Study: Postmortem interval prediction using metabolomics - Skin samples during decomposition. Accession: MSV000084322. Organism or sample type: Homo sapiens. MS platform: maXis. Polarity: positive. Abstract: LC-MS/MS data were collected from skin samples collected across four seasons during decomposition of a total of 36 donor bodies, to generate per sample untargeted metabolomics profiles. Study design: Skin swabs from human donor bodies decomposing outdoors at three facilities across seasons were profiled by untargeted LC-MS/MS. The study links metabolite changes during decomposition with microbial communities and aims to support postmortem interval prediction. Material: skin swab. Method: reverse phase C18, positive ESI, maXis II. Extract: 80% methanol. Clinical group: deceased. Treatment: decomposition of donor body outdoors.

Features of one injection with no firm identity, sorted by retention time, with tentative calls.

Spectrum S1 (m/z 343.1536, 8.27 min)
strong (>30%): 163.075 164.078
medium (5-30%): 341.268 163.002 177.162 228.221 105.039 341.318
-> Tentatively Di(propylene glycol) dibenzoate, CC(COCC(C)OC(=O)c1ccccc1)OC(=O)c1ccccc1 (C20H22O5, [M+H]+).
Ranked candidates for C20H22O5 [M+H]+: 0.70 Di(propylene glycol) dibenzoate, CC(COCC(C)OC(=O)c1ccccc1)OC(=O)c1ccccc1; 0.30 something else
Annotated peaks: 163.075 C10H11O2+ loss of C10H12O3

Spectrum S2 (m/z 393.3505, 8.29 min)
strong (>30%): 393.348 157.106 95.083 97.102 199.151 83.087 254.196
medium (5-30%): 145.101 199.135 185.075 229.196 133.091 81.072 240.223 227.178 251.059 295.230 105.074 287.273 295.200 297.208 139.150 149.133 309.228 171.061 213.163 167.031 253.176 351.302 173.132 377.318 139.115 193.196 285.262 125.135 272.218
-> Neutral losses: C3H6 to 351.302. Low-mass fragments fit 97.102 C7H13+, 83.087 C6H11+.

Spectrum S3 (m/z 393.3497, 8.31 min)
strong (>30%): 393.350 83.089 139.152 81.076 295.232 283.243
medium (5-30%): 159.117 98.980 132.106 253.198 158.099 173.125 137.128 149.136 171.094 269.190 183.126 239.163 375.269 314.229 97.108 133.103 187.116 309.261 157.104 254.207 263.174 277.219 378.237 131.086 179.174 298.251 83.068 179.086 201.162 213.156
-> Low-mass fragments fit 159.117 C12H15+, 131.086 C10H11+.

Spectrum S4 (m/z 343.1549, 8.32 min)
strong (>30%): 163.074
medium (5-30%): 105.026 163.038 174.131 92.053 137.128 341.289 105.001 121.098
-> Likely Di(propylene glycol) dibenzoate, CC(COCC(C)OC(=O)c1ccccc1)OC(=O)c1ccccc1 (C20H22O5, [M+H]+). This scan alone may not settle the call.
Ranked candidates for C20H22O5 [M+H]+: 0.75 Di(propylene glycol) dibenzoate, CC(COCC(C)OC(=O)c1ccccc1)OC(=O)c1ccccc1; 0.05 3-(3-benzoyloxypropoxy)propyl benzoate, O=C(OCCCOCCCOC(=O)c1ccccc1)c1ccccc1; 0.05 2-(2-benzoyloxypropoxy)propyl benzoate, CC(COC(=O)c1ccccc1)OCC(C)OC(=O)c1ccccc1; 0.15 something else
Annotated peaks: 163.038 C9H7O3+ loss of C11H16O2; 163.074 C10H11O2+ (*CC(C)OC(=O)c1ccccc1)

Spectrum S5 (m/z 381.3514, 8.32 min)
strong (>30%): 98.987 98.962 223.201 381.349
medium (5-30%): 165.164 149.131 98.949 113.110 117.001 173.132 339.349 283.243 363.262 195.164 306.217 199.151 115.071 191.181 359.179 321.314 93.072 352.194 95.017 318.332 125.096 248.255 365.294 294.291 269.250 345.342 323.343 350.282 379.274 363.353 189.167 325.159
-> Best ion formula, uncertain: C28H45+. This scan alone may not settle the call. Some main peaks are unassigned, so the spectrum may be mixed.

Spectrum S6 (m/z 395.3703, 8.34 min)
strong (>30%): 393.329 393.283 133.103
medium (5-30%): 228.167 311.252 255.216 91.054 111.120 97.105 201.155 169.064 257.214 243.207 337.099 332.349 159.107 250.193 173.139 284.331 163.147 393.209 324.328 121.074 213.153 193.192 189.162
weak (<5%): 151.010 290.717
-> Best ion formula, uncertain: C29H47+. This scan alone may not settle the call. Some main peaks are unassigned, so the spectrum may be mixed.

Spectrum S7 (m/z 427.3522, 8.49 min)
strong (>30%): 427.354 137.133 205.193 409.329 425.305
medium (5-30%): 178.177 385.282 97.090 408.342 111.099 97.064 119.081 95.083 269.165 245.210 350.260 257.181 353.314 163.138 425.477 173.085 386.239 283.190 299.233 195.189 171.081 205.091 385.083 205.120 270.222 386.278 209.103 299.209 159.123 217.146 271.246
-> Best ion formula, uncertain: C29H47O2+. This scan alone may not settle the call. Some main peaks are unassigned, so the spectrum may be mixed.

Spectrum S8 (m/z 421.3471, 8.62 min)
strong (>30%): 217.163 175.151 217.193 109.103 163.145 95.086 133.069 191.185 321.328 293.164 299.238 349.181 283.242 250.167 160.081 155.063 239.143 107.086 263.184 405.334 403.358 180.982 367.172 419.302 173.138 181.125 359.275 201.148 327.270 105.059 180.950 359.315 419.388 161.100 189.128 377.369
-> Ion formula C30H45O+; adduct and structure open. This scan alone may not settle the call.
